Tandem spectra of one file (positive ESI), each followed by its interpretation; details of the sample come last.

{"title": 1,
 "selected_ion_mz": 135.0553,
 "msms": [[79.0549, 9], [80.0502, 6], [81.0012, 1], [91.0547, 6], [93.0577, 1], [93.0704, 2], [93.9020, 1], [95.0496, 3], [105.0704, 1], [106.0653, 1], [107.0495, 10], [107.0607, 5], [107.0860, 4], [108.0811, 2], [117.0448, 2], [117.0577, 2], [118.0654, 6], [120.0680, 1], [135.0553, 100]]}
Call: Ion C7H7N2O+, likely [M+H]+ of C7H6N2O; structure open. Observed at 4.9 min.

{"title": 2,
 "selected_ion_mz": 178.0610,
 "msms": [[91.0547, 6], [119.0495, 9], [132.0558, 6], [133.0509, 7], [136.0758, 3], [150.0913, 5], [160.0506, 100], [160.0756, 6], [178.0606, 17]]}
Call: Ion C8H8N3O2+, likely [M+H]+ of C8H7N3O2; structure open. Observed at 5.0 min.
Peak formulas, by exact mass: m/z 91.0547 C7H7+ (CHN3O2 lost); m/z 132.0558 C7H6N3+ (CH2O2 lost); m/z 160.0506 C8H6N3O+ (H2O lost); m/z 178.0606 precursor

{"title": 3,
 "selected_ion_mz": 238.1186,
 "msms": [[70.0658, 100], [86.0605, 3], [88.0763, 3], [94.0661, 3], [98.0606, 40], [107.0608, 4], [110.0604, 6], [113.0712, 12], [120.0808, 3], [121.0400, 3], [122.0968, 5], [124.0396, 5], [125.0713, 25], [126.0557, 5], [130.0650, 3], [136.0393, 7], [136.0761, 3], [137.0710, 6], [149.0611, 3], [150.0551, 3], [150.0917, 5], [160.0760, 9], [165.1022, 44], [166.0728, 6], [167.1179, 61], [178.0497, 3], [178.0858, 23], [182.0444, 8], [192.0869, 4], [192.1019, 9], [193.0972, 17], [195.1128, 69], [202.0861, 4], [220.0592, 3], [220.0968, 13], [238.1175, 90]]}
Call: Precursor loses HNCO to 195.1128, CH3NO to 193.0972. Fragments with one fitting formula: 167.1179 C9H15N2O+, 166.0728 C6H8N5O+, 165.1022 C9H13N2O+, 150.0917 C9H12NO+, 137.0710 C7H9N2O+, 136.0393 C7H6NO2+, 125.0713 C6H9N2O+, 122.0968 C8H12N+, 113.0712 C5H9N2O+, 110.0604 C6H8NO+, 98.0606 C5H8NO+. Formula: undetermined. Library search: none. Observed at 5.0 min.

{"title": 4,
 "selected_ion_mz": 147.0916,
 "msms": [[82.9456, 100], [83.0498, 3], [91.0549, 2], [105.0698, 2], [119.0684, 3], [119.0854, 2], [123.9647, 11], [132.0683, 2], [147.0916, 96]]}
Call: Best ion formula, uncertain: C9H11N2+. Observed at 5.1 min.

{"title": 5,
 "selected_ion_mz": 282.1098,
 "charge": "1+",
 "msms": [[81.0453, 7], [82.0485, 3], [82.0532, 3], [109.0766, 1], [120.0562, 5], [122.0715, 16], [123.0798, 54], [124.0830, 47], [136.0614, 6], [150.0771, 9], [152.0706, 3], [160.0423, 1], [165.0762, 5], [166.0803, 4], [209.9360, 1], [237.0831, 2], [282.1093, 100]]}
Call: Fragments with one fitting formula: 165.0762 C6H13O5+, 152.0706 C8H10NO2+, 122.0715 C6H8N3+, 120.0562 C6H6N3+, 81.0453 C4H5N2+. Formula: undetermined. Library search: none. Observed at 5.2 min.

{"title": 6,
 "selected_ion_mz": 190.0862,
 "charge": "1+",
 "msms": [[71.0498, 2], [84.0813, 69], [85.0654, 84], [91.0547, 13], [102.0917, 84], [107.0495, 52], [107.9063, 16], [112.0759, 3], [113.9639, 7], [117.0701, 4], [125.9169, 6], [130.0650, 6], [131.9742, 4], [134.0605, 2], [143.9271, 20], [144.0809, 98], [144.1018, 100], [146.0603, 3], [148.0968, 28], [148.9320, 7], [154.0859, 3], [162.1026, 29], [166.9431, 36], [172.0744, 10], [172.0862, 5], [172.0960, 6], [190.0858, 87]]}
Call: Ion C11H12NO2+, likely [M+H]+ of C11H11NO2; structure open. Observed at 5.2 min.

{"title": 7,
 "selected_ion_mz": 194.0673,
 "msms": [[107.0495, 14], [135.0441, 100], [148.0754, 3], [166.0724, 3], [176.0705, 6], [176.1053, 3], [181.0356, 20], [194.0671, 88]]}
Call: Composition C7H8N5O2+; not identified further. This ion alone may not settle the call. Observed at 5.3 min.

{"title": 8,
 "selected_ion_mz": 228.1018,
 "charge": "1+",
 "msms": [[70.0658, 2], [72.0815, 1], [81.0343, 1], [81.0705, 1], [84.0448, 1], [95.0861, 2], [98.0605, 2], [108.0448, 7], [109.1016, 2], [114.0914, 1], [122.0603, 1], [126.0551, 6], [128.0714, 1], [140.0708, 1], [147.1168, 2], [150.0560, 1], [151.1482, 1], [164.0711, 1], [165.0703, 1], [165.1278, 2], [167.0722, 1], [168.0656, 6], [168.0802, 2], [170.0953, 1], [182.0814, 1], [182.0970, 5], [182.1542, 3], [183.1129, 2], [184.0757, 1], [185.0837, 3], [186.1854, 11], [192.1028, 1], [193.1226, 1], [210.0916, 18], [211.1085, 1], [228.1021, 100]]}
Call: Ion C14H14NO2+, likely [M+H]+ of C14H13NO2; structure open. Observed at 5.4 min.
Peak formulas, by exact mass: m/z 70.0658 C4H8N+; m/z 81.0343 C5H5O+; m/z 81.0705 C6H9+; m/z 84.0448 C4H6NO+; m/z 98.0605 C5H8NO+; m/z 108.0448 C6H6NO+; m/z 122.0603 C7H8NO+; m/z 126.0551 C6H8NO2+; m/z 128.0714 C6H10NO2+; m/z 140.0708 C7H10NO2+ (C7H4 lost); m/z 150.0560 C8H8NO2+ (C6H6 lost); m/z 164.0711 C9H10NO2+ (C5H4 lost); m/z 165.0703 C13H9+ (CH5NO2 lost); m/z 168.0802 C12H10N+ (C2H4O2 lost); m/z 182.0970 C13H12N+ (CH2O2 lost); m/z 184.0757 C12H10NO+ (C2H4O lost); m/z 185.0837 C12H11NO+•; m/z 210.0916 C14H12NO+ (H2O lost); m/z 228.1021 precursor

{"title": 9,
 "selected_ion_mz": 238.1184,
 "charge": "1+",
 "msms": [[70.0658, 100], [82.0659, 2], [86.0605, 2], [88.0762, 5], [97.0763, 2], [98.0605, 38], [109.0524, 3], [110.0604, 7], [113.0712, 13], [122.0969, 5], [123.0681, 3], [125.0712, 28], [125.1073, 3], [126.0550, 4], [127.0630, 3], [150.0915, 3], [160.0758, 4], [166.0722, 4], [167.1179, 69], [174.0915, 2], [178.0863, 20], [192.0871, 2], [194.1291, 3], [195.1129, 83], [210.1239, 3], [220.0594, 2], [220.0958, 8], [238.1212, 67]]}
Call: Precursor loses HNCO to 195.1129. Fragments with one fitting formula: 167.1179 C9H15N2O+, 125.0712 C6H9N2O+, 122.0969 C8H12N+, 113.0712 C5H9N2O+, 110.0604 C6H8NO+, 98.0605 C5H8NO+. Formula: undetermined. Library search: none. Observed at 5.4 min.

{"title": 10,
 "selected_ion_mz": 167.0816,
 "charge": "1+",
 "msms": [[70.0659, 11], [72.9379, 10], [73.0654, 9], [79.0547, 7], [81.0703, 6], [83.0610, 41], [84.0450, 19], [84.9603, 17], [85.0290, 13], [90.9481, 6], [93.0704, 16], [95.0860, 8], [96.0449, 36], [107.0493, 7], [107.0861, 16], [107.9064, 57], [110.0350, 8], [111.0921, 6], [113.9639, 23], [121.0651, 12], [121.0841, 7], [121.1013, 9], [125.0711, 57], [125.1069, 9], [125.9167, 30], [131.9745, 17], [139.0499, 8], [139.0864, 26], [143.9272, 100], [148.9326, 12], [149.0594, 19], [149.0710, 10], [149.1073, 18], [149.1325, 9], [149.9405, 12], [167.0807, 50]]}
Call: Best ion formula, uncertain: C8H11N2O2+. Observed at 5.4 min.

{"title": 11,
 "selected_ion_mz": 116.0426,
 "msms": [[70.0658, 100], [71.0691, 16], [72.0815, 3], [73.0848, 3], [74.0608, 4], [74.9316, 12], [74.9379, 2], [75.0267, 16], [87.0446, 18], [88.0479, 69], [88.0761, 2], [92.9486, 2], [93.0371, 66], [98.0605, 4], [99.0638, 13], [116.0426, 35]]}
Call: Precursor loses CO to 88.0479. Formula: undetermined. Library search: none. Observed at 5.5 min.

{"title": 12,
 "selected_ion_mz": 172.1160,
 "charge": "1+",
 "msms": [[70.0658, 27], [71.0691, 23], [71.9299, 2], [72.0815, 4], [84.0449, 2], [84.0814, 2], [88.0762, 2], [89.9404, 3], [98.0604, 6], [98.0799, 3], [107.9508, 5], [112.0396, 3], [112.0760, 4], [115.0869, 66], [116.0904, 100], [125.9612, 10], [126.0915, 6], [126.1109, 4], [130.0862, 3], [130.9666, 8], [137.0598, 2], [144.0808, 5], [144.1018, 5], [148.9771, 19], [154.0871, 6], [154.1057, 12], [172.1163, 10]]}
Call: Precursor loses H2O to 154.1057. Formula: undetermined. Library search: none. Observed at 5.6 min.

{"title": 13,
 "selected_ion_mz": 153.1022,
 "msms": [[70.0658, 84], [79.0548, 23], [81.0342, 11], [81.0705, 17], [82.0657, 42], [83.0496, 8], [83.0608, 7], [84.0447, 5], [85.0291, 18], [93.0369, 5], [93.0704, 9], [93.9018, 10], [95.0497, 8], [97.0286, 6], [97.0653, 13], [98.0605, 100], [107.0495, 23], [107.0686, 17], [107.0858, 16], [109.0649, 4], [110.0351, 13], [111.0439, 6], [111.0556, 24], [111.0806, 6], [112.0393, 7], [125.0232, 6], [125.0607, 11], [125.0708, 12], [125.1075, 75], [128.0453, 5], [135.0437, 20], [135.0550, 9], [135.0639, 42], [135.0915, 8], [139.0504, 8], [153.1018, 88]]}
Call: Ion C8H13N2O+, likely [M+H]+ of C8H12N2O; structure open. Observed at 5.6 min.
Peak formulas, by exact mass: m/z 70.0658 C4H8N+ (C4H5NO lost); m/z 79.0548 C6H7+ (C2H6N2O lost); m/z 81.0342 C5H5O+ (C3H8N2 lost); m/z 81.0705 C6H9+ (C2H4N2O lost); m/z 82.0657 C5H8N+ (C3H5NO lost); m/z 83.0496 C5H7O+ (C3H6N2 lost); m/z 83.0608 C4H7N2+ (C4H6O lost); m/z 84.0447 C4H6NO+ (C4H7N lost); m/z 93.0704 C7H9+ (CH4N2O lost); m/z 95.0497 C6H7O+ (C2H6N2 lost); m/z 97.0653 C6H9O+ (C2H4N2 lost); m/z 98.0605 C5H8NO+ (C3H5N lost); m/z 107.0495 C7H7O+ (CH6N2 lost); m/z 109.0649 C7H9O+ (CH4N2 lost); m/z 111.0556 C5H7N2O+ (C3H6 lost); m/z 111.0806 C7H11O+ (CH2N2 lost); m/z 125.0708 C6H9N2O+ (C2H4 lost); m/z 125.1075 C7H13N2+ (CO lost); m/z 135.0915 C8H11N2+ (H2O lost); m/z 153.1018 precursor

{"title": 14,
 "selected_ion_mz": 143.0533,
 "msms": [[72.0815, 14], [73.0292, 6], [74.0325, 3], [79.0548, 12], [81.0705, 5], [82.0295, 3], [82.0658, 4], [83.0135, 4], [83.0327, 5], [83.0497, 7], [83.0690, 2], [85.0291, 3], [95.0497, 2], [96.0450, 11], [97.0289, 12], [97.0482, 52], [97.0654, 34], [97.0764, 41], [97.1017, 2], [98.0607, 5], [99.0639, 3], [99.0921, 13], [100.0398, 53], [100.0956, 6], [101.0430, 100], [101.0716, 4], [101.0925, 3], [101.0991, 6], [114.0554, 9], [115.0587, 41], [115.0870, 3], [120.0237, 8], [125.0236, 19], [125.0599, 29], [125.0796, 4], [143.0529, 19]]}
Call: Composition C6H8NO3+; not identified further. What was isolated is the M+1 isotope of that ion. Observed at 5.7 min.

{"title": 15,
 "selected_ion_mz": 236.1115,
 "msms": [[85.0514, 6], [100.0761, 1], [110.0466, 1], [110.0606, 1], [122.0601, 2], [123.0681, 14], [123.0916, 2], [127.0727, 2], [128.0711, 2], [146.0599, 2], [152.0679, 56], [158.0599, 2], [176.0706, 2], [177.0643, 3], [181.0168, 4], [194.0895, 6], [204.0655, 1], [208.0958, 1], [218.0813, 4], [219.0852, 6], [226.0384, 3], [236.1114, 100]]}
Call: Likely Nc1nc(N)nc(Nc2nc(N)nc(N)n2)n1 (C6H9N11, [M+H]+). Observed at 5.8 min.
Possible structures for C6H9N11 [M+H]+ (probability): 0.72 Nc1nc(N)nc(Nc2nc(N)nc(N)n2)n1; 0.28 other

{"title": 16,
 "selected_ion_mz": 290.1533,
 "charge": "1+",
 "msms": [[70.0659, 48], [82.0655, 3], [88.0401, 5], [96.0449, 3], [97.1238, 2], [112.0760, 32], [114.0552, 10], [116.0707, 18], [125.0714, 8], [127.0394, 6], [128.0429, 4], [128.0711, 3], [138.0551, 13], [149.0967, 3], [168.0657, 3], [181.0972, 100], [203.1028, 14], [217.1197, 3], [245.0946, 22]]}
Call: Fragments with one fitting formula: 127.0394 C6H7O3+, 125.0714 C6H9N2O+, 116.0707 C5H10NO2+, 114.0552 C5H8NO2+, 112.0760 C6H10NO+. Formula: undetermined. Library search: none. Observed at 6.1 min.

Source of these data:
Species: Streptomyces scabies
Instrument: Q Exactive
Study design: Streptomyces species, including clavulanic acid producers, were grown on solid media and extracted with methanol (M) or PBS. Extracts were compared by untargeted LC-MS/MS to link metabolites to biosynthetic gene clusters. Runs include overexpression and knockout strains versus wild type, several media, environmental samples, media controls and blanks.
Sample metadata: extract: methanol; medium: YMS; genotype: knockout
Dataset: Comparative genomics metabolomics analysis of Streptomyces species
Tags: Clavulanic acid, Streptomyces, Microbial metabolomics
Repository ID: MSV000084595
